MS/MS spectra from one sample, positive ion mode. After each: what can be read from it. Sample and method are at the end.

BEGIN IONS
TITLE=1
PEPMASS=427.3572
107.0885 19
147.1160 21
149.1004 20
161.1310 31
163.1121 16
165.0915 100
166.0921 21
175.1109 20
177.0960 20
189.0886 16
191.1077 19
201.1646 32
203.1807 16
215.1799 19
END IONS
Tentative composition C29H47O2+. Estimated probability 0.84. Eluted at 729 s.
Peaks:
  147.1160: C11H15+
  161.1310: C12H17+
  163.1121: C11H15O+
  165.0915: C10H13O2+
  175.1109: C12H15O+
  191.1077: C12H15O2+
  201.1646: C15H21+
  203.1807: C15H23+
  215.1799: C16H23+

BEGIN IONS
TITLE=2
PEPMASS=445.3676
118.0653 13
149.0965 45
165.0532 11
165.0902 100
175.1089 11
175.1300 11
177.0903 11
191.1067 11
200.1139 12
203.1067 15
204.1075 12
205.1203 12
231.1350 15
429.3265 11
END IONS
Tentative composition C29H49O3+. Estimated probability 0.56. Eluted at 730 s.
Peaks:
  149.0965: C10H13O+
  165.0532: C9H9O3+
  165.0902: C10H13O2+
  177.0903: C11H13O2+
  191.1067: C12H15O2+
  203.1067: C13H15O2+
  205.1203: C13H17O2+

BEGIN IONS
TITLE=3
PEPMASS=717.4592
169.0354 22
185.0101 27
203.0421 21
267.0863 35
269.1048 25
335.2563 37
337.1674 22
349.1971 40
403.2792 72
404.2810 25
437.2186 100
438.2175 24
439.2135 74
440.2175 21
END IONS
Formula candidates: C40H66N2O7P+ (score 0.09, explains 100%). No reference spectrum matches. Eluted at 733 s.

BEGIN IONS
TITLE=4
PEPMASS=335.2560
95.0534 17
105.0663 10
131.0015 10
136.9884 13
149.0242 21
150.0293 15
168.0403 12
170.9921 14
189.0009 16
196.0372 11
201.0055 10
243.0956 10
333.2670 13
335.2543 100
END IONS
Ion formula C19H36NaO3+; adduct and structure open. This ion alone may not settle the call. Eluted at 737 s.

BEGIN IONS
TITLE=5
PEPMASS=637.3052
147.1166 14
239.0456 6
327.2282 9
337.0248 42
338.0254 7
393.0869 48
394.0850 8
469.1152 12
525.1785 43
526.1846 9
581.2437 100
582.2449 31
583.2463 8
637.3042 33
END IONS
Tentative composition C33H51O8P2+. Estimated probability 0.58. Eluted at 737 s.
Chance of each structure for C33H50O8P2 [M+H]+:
  CC(C)(C)c1ccc(OP2(=O)OCC3(CO2)COP(=O)(Oc2ccc(C(C)(C)C)cc2C(C)(C)C)OC3)c(C(C)(C)C)c1 (0.47)
  not listed (0.53)
Peaks:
  147.1166: C11H15+
  393.0869: C15H23O8P2+
  469.1152: C21H27O8P2+
  525.1785: C25H35O8P2+
  581.2437: C29H43O8P2+ loss of C4H8
  637.3042: C33H51O8P2+ (precursor)

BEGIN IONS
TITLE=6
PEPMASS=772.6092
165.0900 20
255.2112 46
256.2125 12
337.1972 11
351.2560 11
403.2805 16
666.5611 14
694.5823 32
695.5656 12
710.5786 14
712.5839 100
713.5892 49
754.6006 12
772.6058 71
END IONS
Mass differences fit H2O to 754.6006, C2H4O2 to 712.5839. Formula: undetermined. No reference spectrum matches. Eluted at 743 s.

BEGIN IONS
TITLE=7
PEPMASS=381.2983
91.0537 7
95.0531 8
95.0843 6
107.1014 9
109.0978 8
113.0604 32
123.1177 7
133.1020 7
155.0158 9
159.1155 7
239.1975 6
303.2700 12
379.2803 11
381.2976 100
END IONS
Fragments with one fitting formula: 123.1177 C9H15+. Formula: undetermined. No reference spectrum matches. Eluted at 743 s.

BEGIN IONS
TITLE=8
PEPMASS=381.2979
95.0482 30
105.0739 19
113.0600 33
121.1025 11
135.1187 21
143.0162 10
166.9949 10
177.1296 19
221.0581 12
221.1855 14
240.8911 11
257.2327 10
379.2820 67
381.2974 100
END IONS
Fragments with one fitting formula: 135.1187 C10H15+, 121.1025 C9H13+. Formula: undetermined. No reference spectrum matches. Eluted at 747 s.

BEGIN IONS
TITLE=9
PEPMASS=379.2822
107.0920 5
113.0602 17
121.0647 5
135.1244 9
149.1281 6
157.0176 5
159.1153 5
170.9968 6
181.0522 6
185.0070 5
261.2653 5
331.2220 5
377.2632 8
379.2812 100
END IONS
Tentative composition C23H39O4+. A better scan would help confirm this. Eluted at 748 s.

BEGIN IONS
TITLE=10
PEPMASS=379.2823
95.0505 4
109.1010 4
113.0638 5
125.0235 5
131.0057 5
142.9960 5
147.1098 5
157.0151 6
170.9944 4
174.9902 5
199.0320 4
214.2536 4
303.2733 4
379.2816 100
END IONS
Tentative composition C23H39O4+. A better scan would help confirm this. Eluted at 750 s.

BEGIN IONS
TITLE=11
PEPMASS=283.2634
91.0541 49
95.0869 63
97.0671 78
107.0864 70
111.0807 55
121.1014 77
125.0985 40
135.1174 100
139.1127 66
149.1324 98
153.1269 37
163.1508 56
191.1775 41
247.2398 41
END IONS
Ion formula C18H35O2+; adduct and structure open. A better scan would help confirm this. Estimated probability 0.97. Eluted at 755 s.
Peaks:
  91.0541: C7H7+
  95.0869: C7H11+
  107.0864: C8H11+
  111.0807: C7H11O+
  121.1014: C9H13+
  135.1174: C10H15+
  139.1127: C9H15O+
  149.1324: C11H17+
  153.1269: C10H17O+
  247.2398: C18H31+ loss of 2 H2O

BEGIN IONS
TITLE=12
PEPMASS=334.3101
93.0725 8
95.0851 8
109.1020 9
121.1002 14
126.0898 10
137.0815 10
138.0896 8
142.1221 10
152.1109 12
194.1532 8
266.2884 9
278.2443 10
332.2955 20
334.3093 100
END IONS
Tentative composition C22H40NO+. A better scan would help confirm this. Eluted at 759 s.

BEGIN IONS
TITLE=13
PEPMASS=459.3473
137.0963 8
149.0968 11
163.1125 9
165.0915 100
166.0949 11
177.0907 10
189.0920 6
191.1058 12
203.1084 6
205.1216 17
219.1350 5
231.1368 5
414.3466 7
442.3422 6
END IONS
Ion C29H47O4+, likely [M+H]+ of C29H46O4; structure open. Likely class: Prenol lipids. Estimated probability 0.70. Eluted at 764 s.
Chance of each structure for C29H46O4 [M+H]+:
  CC(=CCCC(C)CCCC(C)CCCC1(C)CCc2c(C)c(O)c(C)c(C)c2O1)C(=O)O (in silico) (0.14)
  Cc1c(C)c2c(c(C=O)c1O)CCC(C)(C(=O)CCC(C)CCCC(C)CCCC(C)C)O2 (0.10)
  not listed (0.76)
Peaks:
  137.0963: C9H13O+
  149.0968: C10H13O+
  163.1125: C11H15O+
  165.0915: C10H13O2+
  177.0907: C11H13O2+
  189.0920: C12H13O2+
  191.1058: C12H15O2+
  203.1084: C13H15O2+
  205.1216: C13H17O2+
  231.1368: C15H19O2+

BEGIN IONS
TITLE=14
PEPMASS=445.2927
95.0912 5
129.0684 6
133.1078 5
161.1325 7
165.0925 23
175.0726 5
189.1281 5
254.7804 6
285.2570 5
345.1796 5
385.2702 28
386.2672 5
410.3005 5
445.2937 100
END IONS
Mass differences fit C2H4O2 to 385.2702. Formula: undetermined. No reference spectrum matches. Eluted at 769 s.

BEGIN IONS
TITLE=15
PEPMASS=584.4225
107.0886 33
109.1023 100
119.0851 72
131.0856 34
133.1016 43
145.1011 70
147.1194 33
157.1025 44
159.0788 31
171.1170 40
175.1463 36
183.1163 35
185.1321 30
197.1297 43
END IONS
Fragments with one fitting formula: 109.1023 C8H13+. Formula: undetermined. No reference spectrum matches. Eluted at 769 s.

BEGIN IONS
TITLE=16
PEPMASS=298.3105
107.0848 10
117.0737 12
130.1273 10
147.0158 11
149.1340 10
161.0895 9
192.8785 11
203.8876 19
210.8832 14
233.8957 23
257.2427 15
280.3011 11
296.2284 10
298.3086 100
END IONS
Tentative composition C19H40NO+. Eluted at 776 s.

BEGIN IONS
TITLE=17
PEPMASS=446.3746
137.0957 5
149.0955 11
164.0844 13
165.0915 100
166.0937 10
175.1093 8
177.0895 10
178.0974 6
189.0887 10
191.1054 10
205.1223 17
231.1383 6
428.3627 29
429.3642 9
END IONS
Mass differences fit H2O to 428.3627. Formula candidates: C27H48N3O2+ (score 0.81, explains 74%); C25H53NO3P+ (score 0.13, explains 71%). Top candidate: [M+H]+ of C27H47N3O2. Assuming C27H48N3O2+: peaks explained: 428.3627 C27H46N3O+, 231.1383 C15H19O2+, 205.1223 C13H17O2+, 178.0974 C9H12N3O+, 165.0915 C10H13O2+, 149.0955 C10H13O+, 137.0957 C9H13O+. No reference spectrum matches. Eluted at 788 s.

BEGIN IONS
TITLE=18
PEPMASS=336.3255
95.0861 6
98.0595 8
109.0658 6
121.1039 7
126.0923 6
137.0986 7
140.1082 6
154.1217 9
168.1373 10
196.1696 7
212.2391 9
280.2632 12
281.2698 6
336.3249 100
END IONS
Tentative composition C22H42NO+. Estimated probability 0.71. Eluted at 795 s.
Peaks:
  95.0861: C7H11+
  98.0595: C5H8NO+
  109.0658: C7H9O+
  126.0923: C7H12NO+
  140.1082: C8H14NO+
  154.1217: C9H16NO+
  168.1373: C10H18NO+
  196.1696: C12H22NO+
  212.2391: C14H30N+
  280.2632: C18H34NO+ loss of C4H8
  336.3249: C22H42NO+ (precursor)

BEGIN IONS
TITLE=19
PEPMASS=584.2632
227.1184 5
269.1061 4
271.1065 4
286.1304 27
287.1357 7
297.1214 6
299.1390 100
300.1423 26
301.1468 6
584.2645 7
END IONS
Formula candidates: C35H38NO7+ (score 0.11, explains 94%). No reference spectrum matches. Eluted at 795 s.

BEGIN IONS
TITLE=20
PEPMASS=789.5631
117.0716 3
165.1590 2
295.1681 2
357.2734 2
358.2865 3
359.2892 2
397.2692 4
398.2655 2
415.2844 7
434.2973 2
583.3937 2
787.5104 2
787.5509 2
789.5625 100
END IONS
[M+Na]+ of C48H78O7; probably CC(CCC(=O)O)C1CCC2C3C(O)CC4CC(OC(=O)CCC(C)C5CCC6C7CCC8CC(O)CCC8(C)C7CC(O)C56C)CCC4(C)C3CCC12C or a near isomer. A better scan would help confirm this. Estimated probability 0.76. Eluted at 795 s.
Chance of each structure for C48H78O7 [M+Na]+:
  CC(CCC(=O)O)C1CCC2C3C(O)CC4CC(OC(=O)CCC(C)C5CCC6C7CCC8CC(O)CCC8(C)C7CC(O)C56C)CCC4(C)C3CCC12C (0.13)
  CC(CCC(=O)OC1CCC2(C)C(CCC3C2CC(O)C2(C)C(C(C)CCC(=O)O)CCC32)C1)C1CCC2C3CCC4CC(O)CCC4(C)C3CC(O)C12C (0.07)
  CC(CCC(=O)OC1CCC2(C)C(C1)CC(O)C1C2CCC2(C)C(C(C)CCC(=O)O)CCC12)C1CCC2C3C(O)CC4CC(O)CCC4(C)C3CCC12C (0.05)
  CC(CCC(=O)OC1CC2CC(O)CCC2(C)C2CCC3(C)C(C(C)CCC(=O)O)CCC3C12)C1CCC2C3C(O)CC4CC(O)CCC4(C)C3CCC12C (0.03)
  not listed (0.72)
Peaks:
  117.0716: C9H9+
  357.2734: C22H38NaO2+
  359.2892: C22H40NaO2+
  397.2692: C24H38NaO3+
  789.5625: C48H78NaO7+ (precursor)

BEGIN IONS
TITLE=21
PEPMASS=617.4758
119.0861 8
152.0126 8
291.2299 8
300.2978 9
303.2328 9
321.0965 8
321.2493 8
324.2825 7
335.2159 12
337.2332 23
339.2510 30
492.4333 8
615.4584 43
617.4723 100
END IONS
Tentative composition C36H66NaO6+. A better scan would help confirm this. Eluted at 799 s.

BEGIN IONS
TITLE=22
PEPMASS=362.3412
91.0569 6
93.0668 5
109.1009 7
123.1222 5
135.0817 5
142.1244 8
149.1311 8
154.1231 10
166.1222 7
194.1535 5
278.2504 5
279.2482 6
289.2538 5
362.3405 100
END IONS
Tentatively the lipid FA 20:3 amide of isobutylamine (C24H43NO, [M+H]+). A better scan would help confirm this. Estimated probability 0.52. Eluted at 799 s.
Peaks:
  109.1009: C8H13+
  135.0817: C9H11O+
  142.1244: C8H16NO+
  149.1311: C11H17+
  154.1231: C9H16NO+
  166.1222: C10H16NO+
  194.1535: C12H20NO+
  278.2504: C18H32NO+ loss of C6H12
  289.2538: C20H33O+ loss of C4H11N
  362.3405: C24H44NO+ (precursor)

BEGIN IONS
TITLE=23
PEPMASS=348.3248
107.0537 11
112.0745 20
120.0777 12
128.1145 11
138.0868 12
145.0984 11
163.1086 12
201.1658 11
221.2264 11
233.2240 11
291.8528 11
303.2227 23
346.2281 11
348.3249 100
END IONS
Tentative composition C23H42NO+. A better scan would help confirm this. Much of the strong signal is not assigned to this ion. Eluted at 802 s.

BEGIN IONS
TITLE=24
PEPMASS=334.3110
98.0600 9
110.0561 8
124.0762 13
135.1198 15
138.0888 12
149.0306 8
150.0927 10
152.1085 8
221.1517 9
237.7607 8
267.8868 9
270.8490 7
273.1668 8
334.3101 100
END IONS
Tentative composition C22H40NO+. A better scan would help confirm this. Eluted at 804 s.

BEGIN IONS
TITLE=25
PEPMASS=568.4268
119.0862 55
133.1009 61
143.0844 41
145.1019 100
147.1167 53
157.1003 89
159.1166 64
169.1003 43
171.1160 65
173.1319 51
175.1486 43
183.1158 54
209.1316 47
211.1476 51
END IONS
Formula candidates: C36H59NO2P+ (score 0.09, explains 100%). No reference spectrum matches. Eluted at 809 s.

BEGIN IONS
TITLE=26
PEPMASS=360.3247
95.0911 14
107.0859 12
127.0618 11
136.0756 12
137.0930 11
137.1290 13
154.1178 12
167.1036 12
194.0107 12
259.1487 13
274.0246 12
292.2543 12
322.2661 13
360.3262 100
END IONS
Ion formula C22H43NNaO+; adduct and structure open. This ion alone may not settle the call. Eluted at 810 s.

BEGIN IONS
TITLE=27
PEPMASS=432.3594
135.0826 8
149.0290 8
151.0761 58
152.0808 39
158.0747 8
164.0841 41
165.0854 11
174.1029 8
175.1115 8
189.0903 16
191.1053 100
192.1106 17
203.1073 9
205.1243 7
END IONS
Formula candidates: C26H46N3O2+ (score 0.17, explains 80%). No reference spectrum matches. Eluted at 811 s.

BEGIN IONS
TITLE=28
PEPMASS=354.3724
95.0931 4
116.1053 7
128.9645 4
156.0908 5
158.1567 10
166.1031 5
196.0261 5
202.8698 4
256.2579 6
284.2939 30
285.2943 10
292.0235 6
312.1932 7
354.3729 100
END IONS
Tentative composition C23H48NO+. A better scan would help confirm this. Eluted at 830 s.

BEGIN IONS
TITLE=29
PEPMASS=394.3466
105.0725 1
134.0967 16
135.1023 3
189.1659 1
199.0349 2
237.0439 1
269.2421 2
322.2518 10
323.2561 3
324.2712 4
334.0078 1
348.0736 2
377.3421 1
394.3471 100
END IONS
[M+H]+ of C28H43N; best candidate, uncertain: DODPA, CC(C)(C)CC(C)(C)c1ccc(Nc2ccc(C(C)(C)CC(C)(C)C)cc2)cc1. Likely class: Benzene and substituted derivatives. Estimated probability 0.51. Eluted at 846 s.
Chance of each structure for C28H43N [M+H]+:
  DODPA, CC(C)(C)CC(C)(C)c1ccc(Nc2ccc(C(C)(C)CC(C)(C)C)cc2)cc1 (0.51)
  CCC(C)CC(C)(C)c1ccc(Nc2ccc(C(C)(C)CC(C)(C)C)cc2)cc1 (0.05)
  not listed (0.44)
Peaks:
  134.0967: C9H12N+
  189.1659: C14H21+
  322.2518: C23H32N+ loss of C5H12
  324.2712: C23H34N+ loss of C5H10
  394.3471: C28H44N+ (precursor)

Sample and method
Species: Homo sapiens
Mass spectrometer: maXis
Study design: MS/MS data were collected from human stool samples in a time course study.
Material: stool
Method: maXis instrument, MS/MS
Title: Human Stool Study from Human Stool
Tags: Human, Time Course, Stool
Accession: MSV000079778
